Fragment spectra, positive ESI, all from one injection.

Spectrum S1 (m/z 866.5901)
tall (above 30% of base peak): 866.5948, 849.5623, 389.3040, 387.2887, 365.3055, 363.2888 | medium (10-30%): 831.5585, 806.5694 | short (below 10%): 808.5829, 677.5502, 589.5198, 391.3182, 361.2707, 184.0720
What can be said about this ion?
Precursor loses NH3 to 849.5623, C2H4O2 to 806.5694. Retention 5.5 min.

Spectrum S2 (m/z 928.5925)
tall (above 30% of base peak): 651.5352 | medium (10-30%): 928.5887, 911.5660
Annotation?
Precursor loses NH3 to 911.5660. A weak lead: PI 40:6, C49H83O13P, [M+NH4]+. Confidence 0.58. Retention 5.5 min.

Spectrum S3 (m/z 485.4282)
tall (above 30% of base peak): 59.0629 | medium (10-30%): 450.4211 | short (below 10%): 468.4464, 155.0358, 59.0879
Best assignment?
Best ion formula, uncertain: C28H57N2O4+. Another ion of the same compound would help confirm this. Retention 5.6 min.

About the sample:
Sample origin: Mus musculus
Run details: material: macrophages; method: QTOF positive mode; genotype: wild type
Project: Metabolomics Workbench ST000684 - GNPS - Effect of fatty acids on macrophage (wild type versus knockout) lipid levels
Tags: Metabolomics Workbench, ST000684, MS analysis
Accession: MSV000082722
